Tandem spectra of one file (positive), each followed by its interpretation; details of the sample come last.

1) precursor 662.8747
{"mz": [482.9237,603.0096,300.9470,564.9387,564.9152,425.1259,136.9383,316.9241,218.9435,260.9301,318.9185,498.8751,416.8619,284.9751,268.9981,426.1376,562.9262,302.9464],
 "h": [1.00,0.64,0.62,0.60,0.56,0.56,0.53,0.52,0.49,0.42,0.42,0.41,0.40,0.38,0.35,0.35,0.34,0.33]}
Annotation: Reads as inorganic or metal-containing ion. (p = 0.65). Retention time: 26 s.

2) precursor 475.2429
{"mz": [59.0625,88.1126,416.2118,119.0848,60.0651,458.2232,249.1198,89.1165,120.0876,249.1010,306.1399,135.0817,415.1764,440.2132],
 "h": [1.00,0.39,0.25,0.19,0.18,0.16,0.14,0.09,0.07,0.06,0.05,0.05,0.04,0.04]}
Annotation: Low-mass fragments fit 119.0848 C9H11+, 88.1126 C5H14N+. Retention time: 33 s.

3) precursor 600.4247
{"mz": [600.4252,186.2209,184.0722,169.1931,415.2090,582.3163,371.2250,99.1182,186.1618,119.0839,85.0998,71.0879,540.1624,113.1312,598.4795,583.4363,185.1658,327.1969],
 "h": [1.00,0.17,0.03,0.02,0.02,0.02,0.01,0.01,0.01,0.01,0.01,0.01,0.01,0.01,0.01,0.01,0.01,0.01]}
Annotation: Formula candidates: C36H58NO6+ (score 0.16, explains 43%). Retention time: 40 s.

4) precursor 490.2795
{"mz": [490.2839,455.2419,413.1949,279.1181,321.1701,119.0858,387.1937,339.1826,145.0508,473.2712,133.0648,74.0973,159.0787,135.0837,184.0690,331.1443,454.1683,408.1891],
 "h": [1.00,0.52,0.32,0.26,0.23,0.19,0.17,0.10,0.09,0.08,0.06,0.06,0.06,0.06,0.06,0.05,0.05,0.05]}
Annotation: Losses from the precursor: H2O + NH3 to 455.2419. Low-mass fragments fit 119.0858 C9H11+. Retention time: 54 s.

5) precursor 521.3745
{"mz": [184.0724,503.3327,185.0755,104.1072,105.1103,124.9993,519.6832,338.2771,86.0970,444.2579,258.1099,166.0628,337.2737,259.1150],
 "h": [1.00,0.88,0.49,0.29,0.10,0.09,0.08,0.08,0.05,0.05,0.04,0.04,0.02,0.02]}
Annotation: Low-mass fragments fit 104.1072 C5H14NO+, 86.0970 C5H12N+. Retention time: 80 s.

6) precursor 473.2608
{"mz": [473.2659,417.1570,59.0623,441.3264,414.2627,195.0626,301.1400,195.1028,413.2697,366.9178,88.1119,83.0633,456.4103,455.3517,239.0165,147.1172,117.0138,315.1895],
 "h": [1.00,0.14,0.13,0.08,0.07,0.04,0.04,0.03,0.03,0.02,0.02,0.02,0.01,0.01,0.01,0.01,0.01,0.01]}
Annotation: Low-mass fragments fit 147.1172 C11H15+, 88.1119 C5H14N+. Retention time: 314 s.

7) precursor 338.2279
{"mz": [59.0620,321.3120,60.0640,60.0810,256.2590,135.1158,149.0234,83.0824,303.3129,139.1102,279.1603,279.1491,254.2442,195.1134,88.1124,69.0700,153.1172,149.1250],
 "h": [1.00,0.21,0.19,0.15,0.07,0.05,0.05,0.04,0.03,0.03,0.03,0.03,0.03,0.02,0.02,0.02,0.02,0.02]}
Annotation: Low-mass fragments fit 135.1158 C10H15+, 60.0810 C3H10N+. Retention time: 318 s.

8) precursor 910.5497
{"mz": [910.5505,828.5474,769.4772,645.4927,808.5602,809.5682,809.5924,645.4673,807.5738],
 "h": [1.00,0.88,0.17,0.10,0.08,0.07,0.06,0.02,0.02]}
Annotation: Tentative composition C47H83NaO13P+. What was isolated is the M+1 isotope of that ion. Retention time: 368 s.

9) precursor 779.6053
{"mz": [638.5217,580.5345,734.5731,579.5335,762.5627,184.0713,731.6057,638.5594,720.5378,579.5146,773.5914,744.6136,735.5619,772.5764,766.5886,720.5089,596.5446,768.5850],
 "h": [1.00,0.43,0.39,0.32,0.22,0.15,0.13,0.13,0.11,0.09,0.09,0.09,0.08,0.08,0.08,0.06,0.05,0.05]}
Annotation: A weak lead: SM 38:2;O2, C43H85N2O6P, [M+Na]+. This ion alone may not settle the call. (p = 0.70). Retention time: 394 s.
Peaks: 735.5619 = C42H81NaO6P+; 638.5217 = C36H74NNaO4P+; 579.5146 = C40H67O2+

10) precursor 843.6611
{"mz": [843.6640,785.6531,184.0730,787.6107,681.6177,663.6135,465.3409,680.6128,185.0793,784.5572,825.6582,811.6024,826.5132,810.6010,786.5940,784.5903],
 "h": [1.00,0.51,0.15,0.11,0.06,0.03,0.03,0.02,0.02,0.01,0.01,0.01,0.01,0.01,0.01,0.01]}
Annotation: Tentative composition C48H93NO8P+. What was isolated is the M+1 isotope of that ion. Retention time: 435 s.

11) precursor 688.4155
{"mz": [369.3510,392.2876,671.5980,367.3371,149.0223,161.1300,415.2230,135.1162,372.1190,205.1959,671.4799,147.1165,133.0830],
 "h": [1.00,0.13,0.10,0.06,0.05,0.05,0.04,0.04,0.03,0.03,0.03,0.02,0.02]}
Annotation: Formula candidates: C33H64NNaO10P+ (score 0.70, explains 83%). If right, neutral C33H64NO10P, [M+Na]+. If C33H64NNaO10P+: assigned ions: 369.3510 C27H45+, 367.3371 C27H43+, 149.0223 C8H5O3+. Retention time: 638 s.

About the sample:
Organism: Mus musculus
This injection: strain: C57BL/6; material: plasma; treatment: high-fat diet; time: 16 weeks of age
Title: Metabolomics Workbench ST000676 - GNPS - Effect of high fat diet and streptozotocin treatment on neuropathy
